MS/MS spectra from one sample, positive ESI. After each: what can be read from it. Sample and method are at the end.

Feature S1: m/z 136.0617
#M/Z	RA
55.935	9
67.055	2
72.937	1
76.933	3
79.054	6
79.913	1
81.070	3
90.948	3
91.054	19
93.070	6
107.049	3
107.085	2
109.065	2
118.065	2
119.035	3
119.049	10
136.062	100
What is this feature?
Tentative composition C5H6N5+. Observed at 121 s.

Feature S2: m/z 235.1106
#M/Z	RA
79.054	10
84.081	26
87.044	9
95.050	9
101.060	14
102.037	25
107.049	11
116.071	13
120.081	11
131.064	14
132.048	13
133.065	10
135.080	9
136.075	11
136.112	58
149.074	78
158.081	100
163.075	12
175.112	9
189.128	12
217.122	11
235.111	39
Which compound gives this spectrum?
Tentative composition C9H19N2O3S+. Confidence 0.74. Observed at 147 s.
Peaks:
79.054 C6H7+
84.081 C5H10N+
87.044 C4H7O2+
95.050 C6H7O+
101.060 C5H9O2+
102.037 C4H8NS+
107.049 C7H7O+
116.071 C5H10NO2+
120.081 C8H10N+
131.064 C5H11N2S+
132.048 C5H10NOS+
133.065 C9H9O+
135.080 C9H11O+
136.075 C8H10NO+ loss of CH9NO2S
136.112 C9H14N+ loss of H5NO3S
149.074 C5H13N2OS+ loss of C4H6O2
158.081 C7H12NO3+ loss of C2H7NS
235.111 C9H19N2O3S+ (precursor)

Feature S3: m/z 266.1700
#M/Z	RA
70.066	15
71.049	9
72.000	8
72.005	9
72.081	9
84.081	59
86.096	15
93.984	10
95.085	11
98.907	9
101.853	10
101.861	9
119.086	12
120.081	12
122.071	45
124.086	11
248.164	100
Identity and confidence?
Small ions: 124.086 C6H10N3+, 122.071 C6H8N3+, 120.081 C8H10N+, 119.086 C9H11+, 95.085 C7H11+, 86.096 C5H12N+, 84.081 C5H10N+, 72.081 C4H10N+, 71.049 C4H7O+, 70.066 C4H8N+. Possible markers: 84.081 (lysine or pipecolate immonium). No formula scored well. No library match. Observed at 134 s.

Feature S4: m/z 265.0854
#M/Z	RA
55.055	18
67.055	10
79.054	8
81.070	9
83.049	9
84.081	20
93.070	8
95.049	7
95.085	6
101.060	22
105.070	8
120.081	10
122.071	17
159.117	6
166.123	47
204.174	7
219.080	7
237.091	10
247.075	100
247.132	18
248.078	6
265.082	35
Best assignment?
Mass differences fit H2O to 247.075. Small ions: 122.071 C6H8N3+, 120.081 C8H10N+, 101.060 C5H9O2+, 95.085 C7H11+, 95.049 C6H7O+, 93.070 C7H9+, 84.081 C5H10N+, 83.049 C5H7O+, 81.070 C6H9+, 79.054 C6H7+, 67.055 C5H7+, 55.055 C4H7+. Possible markers: 84.081 (lysine or pipecolate immonium). No formula scored well. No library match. Observed at 192 s.

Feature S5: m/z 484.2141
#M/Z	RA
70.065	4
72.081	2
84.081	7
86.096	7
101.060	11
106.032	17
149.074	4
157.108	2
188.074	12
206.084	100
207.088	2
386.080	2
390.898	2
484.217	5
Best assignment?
Small ions: 101.060 C5H9O2+, 86.096 C5H12N+, 84.081 C5H10N+. No formula scored well. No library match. Observed at 129 s.

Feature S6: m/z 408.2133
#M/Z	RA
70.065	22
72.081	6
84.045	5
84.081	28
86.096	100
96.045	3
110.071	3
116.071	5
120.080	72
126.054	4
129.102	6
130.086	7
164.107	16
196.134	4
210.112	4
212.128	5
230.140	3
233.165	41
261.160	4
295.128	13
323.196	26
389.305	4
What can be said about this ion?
C20H30N3O6+; most likely C20H29N3O6 as [M+H]+. No structure assigned. Likely class: Polypeptides. Confidence 0.94. Observed at 135 s.
Possible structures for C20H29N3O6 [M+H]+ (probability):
Leu-Phe-Glu, CC(C)CC(N)C(=O)NC(Cc1ccccc1)C(=O)NC(CCC(=O)O)C(=O)O, p=0.28
Ile-Phe-Glu, CCC(C)C(N)C(=O)NC(Cc1ccccc1)C(=O)NC(CCC(=O)O)C(=O)O, p=0.17
other, p=0.55
Peaks:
70.065 C4H8N+
72.081 C4H10N+
84.045 C4H6NO+
84.081 C5H10N+
86.096 C5H12N+
116.071 C5H10NO2+
120.080 C8H10N+
126.054 C6H8NO2+
129.102 C6H13N2O+
130.086 C6H12NO2+
164.107 C10H14NO+
210.112 C11H16NO3+
212.128 C11H18NO3+
233.165 C14H21N2O+
261.160 C15H21N2O2+
295.128 C14H19N2O5+
323.196 C17H27N2O4+ loss of C3H3NO2

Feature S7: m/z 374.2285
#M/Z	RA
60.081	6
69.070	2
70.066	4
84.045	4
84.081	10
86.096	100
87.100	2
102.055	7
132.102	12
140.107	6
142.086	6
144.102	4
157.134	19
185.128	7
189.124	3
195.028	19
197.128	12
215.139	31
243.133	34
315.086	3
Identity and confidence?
C17H32N3O6+; most likely C17H31N3O6 as [M+H]+. No structure assigned. Confidence 0.75. Observed at 168 s.
Peaks:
60.081 C3H10N+
70.066 C4H8N+
84.045 C4H6NO+
84.081 C5H10N+
86.096 C5H12N+
102.055 C4H8NO2+
132.102 C6H14NO2+
140.107 C8H14NO+
142.086 C7H12NO2+
157.134 C8H17N2O+
185.128 C9H17N2O2+
195.028 C9H7O5+
197.128 C10H17N2O2+
215.139 C10H19N2O3+
243.133 C11H19N2O4+

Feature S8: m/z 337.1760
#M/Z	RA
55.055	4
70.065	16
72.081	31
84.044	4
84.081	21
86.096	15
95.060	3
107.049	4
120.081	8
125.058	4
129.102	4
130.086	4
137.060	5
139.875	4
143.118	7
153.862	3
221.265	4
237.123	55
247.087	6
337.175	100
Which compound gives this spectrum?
Tentative composition C17H25N2O5+. This scan alone may not settle the call. Confidence 0.69. Observed at 151 s.
Peaks:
55.055 C4H7+
70.065 C4H8N+
72.081 C4H10N+
84.044 C4H6NO+
84.081 C5H10N+
86.096 C5H12N+
95.060 C5H7N2+
107.049 C7H7O+
120.081 C8H10N+
129.102 C6H13N2O+
130.086 C6H12NO2+
137.060 C8H9O2+
143.118 C7H15N2O+
237.123 C12H17N2O3+
337.175 C17H25N2O5+ (precursor)

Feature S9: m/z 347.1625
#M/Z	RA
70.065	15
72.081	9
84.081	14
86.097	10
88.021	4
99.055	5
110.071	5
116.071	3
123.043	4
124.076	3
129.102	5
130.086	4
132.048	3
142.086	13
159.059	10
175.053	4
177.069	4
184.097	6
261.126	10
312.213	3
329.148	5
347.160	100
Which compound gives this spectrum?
Formula candidates: C15H27N2O5S+ 0.74. If right, neutral C15H26N2O5S, [M+H]+. Assuming C15H27N2O5S+: fragment formulas: 261.126 C11H21N2O3S+, 184.097 C9H14NO3+, 159.059 C6H11N2OS+, 142.086 C7H12NO2+, 132.048 C5H10NOS+, 130.086 C6H12NO2+, 129.102 C6H13N2O+, 124.076 C7H10NO+, 116.071 C5H10NO2+, 99.055 C4H7N2O+, 88.021 C3H6NS+, 86.097 C5H12N+, 84.081 C5H10N+, 72.081 C4H10N+, 70.065 C4H8N+. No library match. Observed at 146 s.

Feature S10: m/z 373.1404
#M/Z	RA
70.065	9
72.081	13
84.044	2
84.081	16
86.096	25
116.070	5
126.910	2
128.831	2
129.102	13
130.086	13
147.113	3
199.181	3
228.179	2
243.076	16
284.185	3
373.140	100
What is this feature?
Small ions: 147.113 C6H15N2O2+, 130.086 C6H12NO2+, 129.102 C6H13N2O+, 116.070 C5H10NO2+, 86.096 C5H12N+, 84.081 C5H10N+, 84.044 C4H6NO+, 72.081 C4H10N+, 70.065 C4H8N+. Possible markers: 86.096 (leucine or isoleucine immonium), 84.081 (lysine or pipecolate immonium), 70.065 (proline immonium). No formula scored well. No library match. Observed at 130 s.

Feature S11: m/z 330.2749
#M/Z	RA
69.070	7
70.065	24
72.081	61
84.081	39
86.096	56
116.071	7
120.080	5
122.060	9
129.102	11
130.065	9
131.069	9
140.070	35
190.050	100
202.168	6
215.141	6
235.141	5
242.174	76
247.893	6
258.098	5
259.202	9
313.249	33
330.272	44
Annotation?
C17H36N3O3+; most likely C17H35N3O3 as [M+H]+. No structure assigned. Confidence 0.91. Observed at 137 s.
Possible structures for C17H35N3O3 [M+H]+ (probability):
NCCCCNCCCNC(=O)CCCCCCCCC(=O)O (in silico), p=0.14
NCCCNCCCCNC(=O)CCCCCCCCC(=O)O (in silico), p=0.07
other, p=0.79
Peaks:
69.070 C5H9+
70.065 C4H8N+
72.081 C4H10N+
84.081 C5H10N+
86.096 C5H12N+
116.071 C5H10NO2+
120.080 C8H10N+
122.060 C7H8NO+
129.102 C6H13N2O+
130.065 C9H8N+
140.070 C7H10NO2+
242.174 C13H24NO3+ loss of C4H12N2
259.202 C13H27N2O3+ loss of C4H9N
313.249 C17H33N2O3+ loss of NH3
330.272 C17H36N3O3+ (precursor)

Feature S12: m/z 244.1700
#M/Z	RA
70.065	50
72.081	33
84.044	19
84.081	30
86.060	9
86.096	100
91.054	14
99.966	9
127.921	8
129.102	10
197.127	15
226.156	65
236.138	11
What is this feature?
Small ions: 91.054 C7H7+, 86.096 C5H12N+, 86.060 C4H8NO+, 84.081 C5H10N+, 84.044 C4H6NO+, 72.081 C4H10N+, 70.065 C4H8N+. Possible markers: 86.096 (leucine or isoleucine immonium), 84.081 (lysine or pipecolate immonium), 84.044 (glutamate or glutamine fragment). No formula scored well. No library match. Observed at 118 s.

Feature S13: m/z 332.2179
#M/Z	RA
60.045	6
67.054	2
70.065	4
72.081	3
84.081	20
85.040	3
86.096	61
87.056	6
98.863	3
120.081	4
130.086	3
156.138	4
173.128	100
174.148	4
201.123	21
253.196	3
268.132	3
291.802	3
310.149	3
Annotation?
[M+H]+ of C15H29N3O5; a weak lead is Ser-Ile-Leu, CCC(C)C(NC(=O)C(N)CO)C(=O)NC(CC(C)C)C(=O)O or something close to it. Confidence 0.51. Observed at 165 s.
Possible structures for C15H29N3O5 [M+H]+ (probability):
Ser-Ile-Ile, CCC(C)C(NC(=O)C(NC(=O)C(N)CO)C(C)CC)C(=O)O, p=0.16
Ser-Ile-Leu, CCC(C)C(NC(=O)C(N)CO)C(=O)NC(CC(C)C)C(=O)O, p=0.10
Ser-Leu-Leu, CC(C)CC(NC(=O)C(CC(C)C)NC(=O)C(N)CO)C(=O)O, p=0.04
Ser-Leu-Ile, CCC(C)C(NC(=O)C(CC(C)C)NC(=O)C(N)CO)C(=O)O, p=0.04
other, p=0.66
Peaks:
60.045 C2H6NO+
84.081 C5H10N+
86.096 C5H12N+
87.056 C3H7N2O+
120.081 C8H10N+
156.138 C9H18NO+
173.128 C8H17N2O2+
174.148 C9H20NO2+
201.123 C9H17N2O3+

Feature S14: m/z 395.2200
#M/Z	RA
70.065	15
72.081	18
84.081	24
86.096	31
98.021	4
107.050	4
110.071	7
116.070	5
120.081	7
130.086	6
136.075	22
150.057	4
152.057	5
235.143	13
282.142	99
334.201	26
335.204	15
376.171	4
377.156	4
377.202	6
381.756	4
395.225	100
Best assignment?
Small ions: 136.075 C8H10NO+, 130.086 C6H12NO2+, 120.081 C8H10N+, 116.070 C5H10NO2+, 110.071 C5H8N3+, 86.096 C5H12N+, 84.081 C5H10N+, 72.081 C4H10N+, 70.065 C4H8N+. Possible markers: 136.075 (tyrosine immonium), 86.096 (leucine or isoleucine immonium), 84.081 (lysine or pipecolate immonium). No formula scored well. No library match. Observed at 168 s.

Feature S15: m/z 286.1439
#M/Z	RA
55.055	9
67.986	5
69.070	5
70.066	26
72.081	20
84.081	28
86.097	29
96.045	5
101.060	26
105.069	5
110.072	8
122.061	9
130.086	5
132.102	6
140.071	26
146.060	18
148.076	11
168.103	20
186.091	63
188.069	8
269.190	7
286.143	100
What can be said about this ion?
Composition C17H20NO3+; not identified further. This scan alone may not settle the call. Confidence 0.94. Observed at 136 s.
Peaks:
55.055 C4H7+
69.070 C5H9+
70.066 C4H8N+
72.081 C4H10N+
84.081 C5H10N+
86.097 C5H12N+
96.045 C5H6NO+
101.060 C5H9O2+
105.069 C8H9+
122.061 C7H8NO+
130.086 C6H12NO2+
132.102 C6H14NO2+
140.071 C7H10NO2+
146.060 C9H8NO+
148.076 C9H10NO+
168.103 C9H14NO2+
186.091 C12H12NO+
286.143 C17H20NO3+ (precursor)

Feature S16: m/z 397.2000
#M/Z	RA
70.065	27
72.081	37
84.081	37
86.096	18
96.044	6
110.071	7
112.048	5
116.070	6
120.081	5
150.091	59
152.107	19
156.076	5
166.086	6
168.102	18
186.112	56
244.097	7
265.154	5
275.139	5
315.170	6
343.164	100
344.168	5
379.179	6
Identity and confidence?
Small ions: 168.102 C9H14NO2+, 156.076 C6H10N3O2+, 152.107 C9H14NO+, 150.091 C9H12NO+, 116.070 C5H10NO2+, 110.071 C5H8N3+, 96.044 C5H6NO+, 86.096 C5H12N+, 84.081 C5H10N+, 72.081 C4H10N+, 70.065 C4H8N+. Possible markers: 86.096 (leucine or isoleucine immonium), 84.081 (lysine or pipecolate immonium), 70.065 (proline immonium). No formula scored well. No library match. Observed at 174 s.

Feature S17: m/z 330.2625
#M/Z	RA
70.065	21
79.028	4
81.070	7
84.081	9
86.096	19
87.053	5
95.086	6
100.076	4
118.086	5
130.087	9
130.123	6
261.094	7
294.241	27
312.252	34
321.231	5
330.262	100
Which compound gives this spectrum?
Tentative composition C18H36NO4+. Confidence 0.79. Observed at 184 s.
Peaks:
70.065 C4H8N+
81.070 C6H9+
84.081 C5H10N+
86.096 C5H12N+
95.086 C7H11+
100.076 C5H10NO+
118.086 C5H12NO2+
130.087 C6H12NO2+
130.123 C7H16NO+
312.252 C18H34NO3+ loss of H2O
330.262 C18H36NO4+ (precursor)

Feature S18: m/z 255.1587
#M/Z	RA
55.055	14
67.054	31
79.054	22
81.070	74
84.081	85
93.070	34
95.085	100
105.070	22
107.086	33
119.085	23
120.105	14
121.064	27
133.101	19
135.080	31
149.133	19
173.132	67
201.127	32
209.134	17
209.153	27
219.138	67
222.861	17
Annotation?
Mass differences fit 2 H2O to 219.138, CH2O2 to 209.153, 3 H2O to 201.127. Small ions: 135.080 C9H11O+, 133.101 C10H13+, 121.064 C8H9O+, 119.085 C9H11+, 107.086 C8H11+, 105.070 C8H9+, 95.085 C7H11+, 93.070 C7H9+, 84.081 C5H10N+, 81.070 C6H9+, 79.054 C6H7+, 67.054 C5H7+, 55.055 C4H7+. Possible markers: 84.081 (lysine or pipecolate immonium). No formula scored well. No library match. Observed at 190 s.

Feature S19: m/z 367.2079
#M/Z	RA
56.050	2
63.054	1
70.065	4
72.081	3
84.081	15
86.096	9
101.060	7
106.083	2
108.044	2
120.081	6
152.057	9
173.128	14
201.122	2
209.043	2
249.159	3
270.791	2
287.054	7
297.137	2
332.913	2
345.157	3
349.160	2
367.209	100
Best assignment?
Small ions: 173.128 C8H17N2O2+, 120.081 C8H10N+, 108.044 C6H6NO+, 101.060 C5H9O2+, 86.096 C5H12N+, 84.081 C5H10N+, 72.081 C4H10N+, 70.065 C4H8N+, 56.050 C3H6N+. Possible markers: 120.081 (phenylalanine immonium), 86.096 (leucine or isoleucine immonium), 84.081 (lysine or pipecolate immonium). Formula candidates: C16H27N6O4+ 0.11. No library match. Observed at 181 s.

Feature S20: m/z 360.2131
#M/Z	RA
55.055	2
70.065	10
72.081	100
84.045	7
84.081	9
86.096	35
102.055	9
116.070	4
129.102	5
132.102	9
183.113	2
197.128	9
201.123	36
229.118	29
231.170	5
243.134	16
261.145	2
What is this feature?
C16H30N3O6+; most likely C16H29N3O6 as [M+H]+. No structure assigned. Confidence 0.98. Observed at 145 s.
Possible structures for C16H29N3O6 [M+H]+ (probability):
Val-Glu-Ile, CCC(C)C(NC(=O)C(CCC(=O)O)NC(=O)C(N)C(C)C)C(=O)O, p=0.07
Glu-Val-Ile, CCC(C)C(NC(=O)C(NC(=O)C(N)CCC(=O)O)C(C)C)C(=O)O, p=0.03
other, p=0.90
Peaks:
70.065 C4H8N+
72.081 C4H10N+
84.045 C4H6NO+
84.081 C5H10N+
86.096 C5H12N+
102.055 C4H8NO2+
116.070 C5H10NO2+
129.102 C6H13N2O+
132.102 C6H14NO2+
197.128 C10H17N2O2+
201.123 C9H17N2O3+
229.118 C10H17N2O4+
231.170 C11H23N2O3+
243.134 C11H19N2O4+

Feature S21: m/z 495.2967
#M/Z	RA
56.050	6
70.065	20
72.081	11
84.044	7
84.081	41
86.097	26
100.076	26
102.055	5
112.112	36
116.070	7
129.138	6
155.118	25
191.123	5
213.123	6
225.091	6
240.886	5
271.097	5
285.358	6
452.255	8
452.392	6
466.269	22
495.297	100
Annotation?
C28H39N4O4+; most likely C28H38N4O4 as [M+H]+. No structure assigned. Confidence 0.80. Observed at 150 s.
Possible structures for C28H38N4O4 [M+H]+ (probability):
O=C1CC2NCCCNCCCCN(CCCN1)C(=O)CCc1ccc(O)c(c1)Oc1ccc2cc1 (in silico), p=0.17
other, p=0.83
Peaks:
56.050 C3H6N+
70.065 C4H8N+
72.081 C4H10N+
84.044 C4H6NO+
84.081 C5H10N+
86.097 C5H12N+
100.076 C5H10NO+
102.055 C4H8NO2+
112.112 C7H14N+
116.070 C5H10NO2+
129.138 C7H17N2+
155.118 C8H15N2O+
213.123 C10H17N2O3+
225.091 C15H13O2+
452.255 C26H34N3O4+ loss of C2H5N
466.269 C27H36N3O4+ loss of CH3N
495.297 C28H39N4O4+ (precursor)

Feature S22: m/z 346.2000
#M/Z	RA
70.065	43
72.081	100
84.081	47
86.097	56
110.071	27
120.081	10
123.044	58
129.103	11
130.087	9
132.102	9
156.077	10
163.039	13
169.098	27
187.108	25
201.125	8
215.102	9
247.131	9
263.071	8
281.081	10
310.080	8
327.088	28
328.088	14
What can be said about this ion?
Small ions: 169.098 C8H13N2O2+, 132.102 C6H14NO2+, 130.087 C6H12NO2+, 129.103 C6H13N2O+, 123.044 C7H7O2+, 120.081 C8H10N+, 110.071 C5H8N3+, 86.097 C5H12N+, 84.081 C5H10N+, 72.081 C4H10N+, 70.065 C4H8N+. Possible markers: 110.071 (histidine immonium), 86.097 (leucine or isoleucine immonium), 84.081 (lysine or pipecolate immonium). No formula scored well. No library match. Observed at 139 s.

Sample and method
Organism or sample type: Mus musculus
Instrument: Q Exactive
Study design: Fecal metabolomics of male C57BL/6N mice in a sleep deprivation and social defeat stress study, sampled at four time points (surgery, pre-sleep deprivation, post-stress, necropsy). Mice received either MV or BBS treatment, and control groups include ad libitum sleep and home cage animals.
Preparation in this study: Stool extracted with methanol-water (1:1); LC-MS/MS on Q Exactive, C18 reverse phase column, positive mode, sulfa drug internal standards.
This injection: time: post stress; extract: methanol-water (1:1); sleep: sleep deprivation; latitude and longitude as deposited: 42.06 N, 87.67 W; strain: C57BL/6N; treatment: MV; method: C18 reverse phase, positive mode, Q Exactive; material: stool
Data set: ONR Primary - Stool
MassIVE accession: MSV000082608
